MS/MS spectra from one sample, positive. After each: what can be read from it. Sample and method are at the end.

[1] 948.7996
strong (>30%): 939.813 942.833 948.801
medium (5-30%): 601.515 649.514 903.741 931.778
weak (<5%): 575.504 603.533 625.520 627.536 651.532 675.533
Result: Composition C61H106NO6+; not identified further. It comes off at 612 s.

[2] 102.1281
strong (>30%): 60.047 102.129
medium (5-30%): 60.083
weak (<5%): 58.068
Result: Tentative composition C6H16N+. Some main peaks are unassigned, so the spectrum may be mixed. It comes off at 940 s.

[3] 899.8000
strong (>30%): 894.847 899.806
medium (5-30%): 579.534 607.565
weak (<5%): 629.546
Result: Tentative composition C56H108NaO6+. It comes off at 667 s.

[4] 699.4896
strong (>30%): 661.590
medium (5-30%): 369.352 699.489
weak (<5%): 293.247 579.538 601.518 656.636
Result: Composition C37H73NaO8P+; not identified further. This scan alone may not settle the call. Some main peaks are unassigned, so the spectrum may be mixed. It comes off at 664 s.

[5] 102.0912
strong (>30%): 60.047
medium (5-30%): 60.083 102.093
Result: Tentative composition C5H12NO+. Some main peaks are unassigned, so the spectrum may be mixed. It comes off at 769 s.

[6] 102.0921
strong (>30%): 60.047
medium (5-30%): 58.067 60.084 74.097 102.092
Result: Tentative composition C5H12NO+. Some main peaks are unassigned, so the spectrum may be mixed. It comes off at 999 s.

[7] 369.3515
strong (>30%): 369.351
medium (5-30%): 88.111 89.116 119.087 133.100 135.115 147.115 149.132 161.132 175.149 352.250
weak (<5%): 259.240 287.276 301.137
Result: Composition C27H45+; not identified further. It comes off at 636 s.

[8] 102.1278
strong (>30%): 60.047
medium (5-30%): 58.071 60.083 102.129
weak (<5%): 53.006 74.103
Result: Tentative composition C6H16N+. Some main peaks are unassigned, so the spectrum may be mixed. It comes off at 785 s.

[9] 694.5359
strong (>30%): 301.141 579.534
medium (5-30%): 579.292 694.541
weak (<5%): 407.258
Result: Composition C37H77NO8P+; not identified further. It comes off at 672 s.

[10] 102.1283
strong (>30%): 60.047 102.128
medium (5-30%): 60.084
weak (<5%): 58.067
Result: Tentative composition C6H16N+. Some main peaks are unassigned, so the spectrum may be mixed. It comes off at 969 s.

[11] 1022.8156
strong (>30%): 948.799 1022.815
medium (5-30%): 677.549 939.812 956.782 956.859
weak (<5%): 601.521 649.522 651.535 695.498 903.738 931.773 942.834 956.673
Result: Tentative composition C67H108NO6+. It comes off at 613 s.

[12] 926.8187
strong (>30%): 869.758 [C56H101O6+ loss of C3H7N] 926.817 [precursor]
medium (5-30%): 579.534 [C37H71O4+] 605.548 [C39H73O4+] 625.518 [C41H69O4+]
weak (<5%): 369.352 607.567 627.531 653.549 909.791
Result: Tentative composition C59H108NO6+. It comes off at 638 s.

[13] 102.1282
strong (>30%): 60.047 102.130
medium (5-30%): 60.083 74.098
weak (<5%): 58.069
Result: Tentative composition C6H16N+. Some main peaks are unassigned, so the spectrum may be mixed. It comes off at 920 s.

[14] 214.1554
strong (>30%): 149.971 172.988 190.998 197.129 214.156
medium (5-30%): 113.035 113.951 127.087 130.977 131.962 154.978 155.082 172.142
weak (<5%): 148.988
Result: Tentative composition C10H20N3O2+. The call may need more than this one scan. Some main peaks are unassigned, so the spectrum may be mixed. It comes off at 686 s.

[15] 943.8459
strong (>30%): 926.814 [C59H108NO6+ loss of NH3] 943.843 [precursor]
medium (5-30%): 59.063 579.535 [C37H71O4+] 605.550 625.521 869.754
weak (<5%): 607.568 627.529 653.551 909.794
Result: Tentative composition C59H111N2O6+. Another ion of the same compound would help confirm this. Estimated probability 0.52. It comes off at 638 s.

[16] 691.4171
strong (>30%): 301.141 [C16H22NaO4+] 413.266 [C24H38NaO4+] 478.388
medium (5-30%): 429.372 691.418 [precursor]
Result: Tentative composition C40H60NaO8+. This scan alone may not settle the call. Estimated probability 0.86. It comes off at 678 s.

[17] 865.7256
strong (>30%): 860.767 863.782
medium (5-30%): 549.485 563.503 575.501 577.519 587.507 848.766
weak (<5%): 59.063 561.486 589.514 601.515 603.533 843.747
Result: Composition C54H98NaO6+; not identified further. Another ion of the same compound would help confirm this. Some main peaks are unassigned, so the spectrum may be mixed. It comes off at 617 s.

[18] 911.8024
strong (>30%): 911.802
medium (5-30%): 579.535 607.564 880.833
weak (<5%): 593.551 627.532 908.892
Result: Tentative composition C57H108NaO6+. It comes off at 659 s.

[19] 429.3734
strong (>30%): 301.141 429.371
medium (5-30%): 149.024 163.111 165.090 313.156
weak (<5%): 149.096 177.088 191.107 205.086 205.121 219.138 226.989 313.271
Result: Tentative composition C29H49O2+. This scan alone may not settle the call. It comes off at 677 s.

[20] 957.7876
strong (>30%): 579.534 852.799 [C57H104O4+•] 952.811
medium (5-30%): 551.504 607.565
weak (<5%): 651.540 863.551 872.797 935.819
Result: Tentative composition C61H106NaO6+. Another ion of the same compound would help confirm this. Estimated probability 0.75. It comes off at 646 s.

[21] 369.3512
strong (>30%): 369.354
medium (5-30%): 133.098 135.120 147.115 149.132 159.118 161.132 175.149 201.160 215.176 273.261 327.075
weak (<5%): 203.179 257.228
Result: Tentative composition C27H45+. This scan alone may not settle the call. It comes off at 777 s.

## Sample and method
Source: Mus musculus
Material: retinal tissue
Time: 1 year old
Genotype: wild type
Study: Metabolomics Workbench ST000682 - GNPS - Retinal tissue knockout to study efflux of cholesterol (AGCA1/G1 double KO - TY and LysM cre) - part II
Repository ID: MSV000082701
